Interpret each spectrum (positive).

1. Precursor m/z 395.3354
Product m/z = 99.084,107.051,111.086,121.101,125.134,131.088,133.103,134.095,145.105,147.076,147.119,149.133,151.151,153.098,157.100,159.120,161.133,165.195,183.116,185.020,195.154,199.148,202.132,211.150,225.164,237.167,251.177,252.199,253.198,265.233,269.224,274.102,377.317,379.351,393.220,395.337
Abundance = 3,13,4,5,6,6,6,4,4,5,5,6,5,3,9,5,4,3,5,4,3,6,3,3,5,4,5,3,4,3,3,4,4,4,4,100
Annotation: Low-mass fragments fit 125.134 C9H17+. Candidate ion formulas, none certain: C28H43O+, score 0.16. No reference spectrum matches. Observed at 14.5 min.

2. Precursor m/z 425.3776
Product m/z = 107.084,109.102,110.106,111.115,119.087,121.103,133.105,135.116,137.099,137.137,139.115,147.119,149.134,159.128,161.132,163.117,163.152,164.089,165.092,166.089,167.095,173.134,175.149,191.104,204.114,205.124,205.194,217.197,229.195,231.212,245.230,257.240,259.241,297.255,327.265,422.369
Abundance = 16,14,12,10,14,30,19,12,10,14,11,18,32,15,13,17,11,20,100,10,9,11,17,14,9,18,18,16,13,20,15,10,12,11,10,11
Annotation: Tentative composition C30H49O+. Observed at 14.1 min.

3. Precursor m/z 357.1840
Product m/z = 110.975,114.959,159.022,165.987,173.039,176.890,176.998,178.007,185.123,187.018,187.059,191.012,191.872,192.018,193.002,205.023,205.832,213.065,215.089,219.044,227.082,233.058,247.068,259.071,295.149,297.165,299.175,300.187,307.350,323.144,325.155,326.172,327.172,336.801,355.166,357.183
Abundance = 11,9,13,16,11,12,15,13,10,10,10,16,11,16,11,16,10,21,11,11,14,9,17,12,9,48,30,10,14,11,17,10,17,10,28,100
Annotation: Neutral losses: CH2O to 327.172, C2H4O2 to 297.165. Formula: undetermined. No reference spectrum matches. Observed at 16.6 min.

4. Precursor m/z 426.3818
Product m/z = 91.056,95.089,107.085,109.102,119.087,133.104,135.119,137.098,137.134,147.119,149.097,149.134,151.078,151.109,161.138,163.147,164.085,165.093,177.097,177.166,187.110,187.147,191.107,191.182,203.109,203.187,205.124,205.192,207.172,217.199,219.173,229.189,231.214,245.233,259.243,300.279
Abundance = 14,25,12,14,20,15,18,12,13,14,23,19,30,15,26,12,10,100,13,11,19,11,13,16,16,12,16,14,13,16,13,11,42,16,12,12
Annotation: Tentative composition C30H49O+. What was isolated is the M+1 isotope of that ion. Observed at 14.0 min.

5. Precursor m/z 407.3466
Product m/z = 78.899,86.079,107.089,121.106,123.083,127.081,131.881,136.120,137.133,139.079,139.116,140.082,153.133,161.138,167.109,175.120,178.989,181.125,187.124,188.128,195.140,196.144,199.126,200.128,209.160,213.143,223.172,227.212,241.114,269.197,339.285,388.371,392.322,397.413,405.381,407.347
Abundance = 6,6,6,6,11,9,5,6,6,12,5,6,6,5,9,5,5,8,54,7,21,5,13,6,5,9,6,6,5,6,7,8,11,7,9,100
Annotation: Neutral losses: C5H8 to 339.285. Low-mass fragments fit 123.083 C8H11O+. Formula: undetermined. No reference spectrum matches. Observed at 14.5 min.

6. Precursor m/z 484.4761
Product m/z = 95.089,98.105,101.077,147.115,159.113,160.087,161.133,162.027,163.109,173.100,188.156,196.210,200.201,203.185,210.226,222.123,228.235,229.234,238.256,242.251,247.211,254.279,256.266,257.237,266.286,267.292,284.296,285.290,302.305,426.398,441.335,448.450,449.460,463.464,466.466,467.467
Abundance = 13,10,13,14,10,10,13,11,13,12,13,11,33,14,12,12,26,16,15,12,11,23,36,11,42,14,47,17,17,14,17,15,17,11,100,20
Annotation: Probably Cer 30:0;O2, C30H61NO3, as [M+H]+. Observed at 14.2 min.
Peak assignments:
466.466 C30H60NO2+
448.450 C30H58NO+
426.398 C26H52NO3+
302.305 C18H40NO2+
284.296 C18H38NO+
266.286 C18H36N+
256.266 C16H34NO+
242.251 C15H32NO+
238.256 C16H32N+
228.235 C14H30NO+
200.201 C12H26NO+
161.133 C12H17+

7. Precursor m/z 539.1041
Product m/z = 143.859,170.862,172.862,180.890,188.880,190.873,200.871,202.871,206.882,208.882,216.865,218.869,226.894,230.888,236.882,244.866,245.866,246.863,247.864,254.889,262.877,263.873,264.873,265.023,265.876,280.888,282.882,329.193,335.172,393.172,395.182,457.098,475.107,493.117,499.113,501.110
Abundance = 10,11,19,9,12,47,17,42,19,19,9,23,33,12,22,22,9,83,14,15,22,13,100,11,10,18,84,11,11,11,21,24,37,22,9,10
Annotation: Reads as inorganic or metal-containing ion. Observed at 16.7 min.

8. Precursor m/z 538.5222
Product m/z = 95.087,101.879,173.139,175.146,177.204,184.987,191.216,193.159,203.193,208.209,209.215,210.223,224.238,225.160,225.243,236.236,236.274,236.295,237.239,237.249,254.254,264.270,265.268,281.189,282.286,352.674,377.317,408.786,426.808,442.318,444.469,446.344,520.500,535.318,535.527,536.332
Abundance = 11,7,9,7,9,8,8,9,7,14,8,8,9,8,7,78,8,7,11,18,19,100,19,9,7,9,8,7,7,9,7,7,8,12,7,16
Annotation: A weak lead: Cer 34:1;O2, C34H67NO3, [M+H]+. Observed at 15.6 min.
Peak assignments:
264.270 C18H34N+
236.236 C16H30N+
224.238 C15H30N+
210.223 C14H28N+
208.209 C14H26N+
193.159 C13H21O+
95.087 C7H11+

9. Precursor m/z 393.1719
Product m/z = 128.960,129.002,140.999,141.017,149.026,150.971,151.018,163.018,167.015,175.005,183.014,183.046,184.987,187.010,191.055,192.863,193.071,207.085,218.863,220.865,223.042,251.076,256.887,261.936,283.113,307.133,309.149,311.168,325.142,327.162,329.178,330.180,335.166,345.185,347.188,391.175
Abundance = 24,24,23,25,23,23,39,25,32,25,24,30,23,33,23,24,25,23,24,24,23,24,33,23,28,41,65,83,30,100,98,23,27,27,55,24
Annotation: Candidate ion formulas, none certain: C21H26FO6+, score 0.12. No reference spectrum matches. Observed at 16.8 min.

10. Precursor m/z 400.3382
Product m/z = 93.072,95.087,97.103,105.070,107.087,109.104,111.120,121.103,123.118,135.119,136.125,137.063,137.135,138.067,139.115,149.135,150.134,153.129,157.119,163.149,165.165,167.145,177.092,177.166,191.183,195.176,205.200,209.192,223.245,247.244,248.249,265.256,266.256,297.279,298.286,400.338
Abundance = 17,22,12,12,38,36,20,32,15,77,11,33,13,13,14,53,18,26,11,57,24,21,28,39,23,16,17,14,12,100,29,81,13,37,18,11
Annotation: Low-mass fragments fit 167.145 C11H19O+, 165.165 C12H21+, 137.135 C10H17+, 135.119 C10H15+, 123.118 C9H15+, 121.103 C9H13+, 107.087 C8H11+, 97.103 C7H13+, 95.087 C7H11+, 93.072 C7H9+. Formula: undetermined. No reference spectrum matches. Observed at 14.0 min.

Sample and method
Organism: Homo sapiens
MS platform: maXis
Study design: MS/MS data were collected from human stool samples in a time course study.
Method: maXis instrument, MS/MS
Material: stool
Data set: Human Stool Study from Human Stool
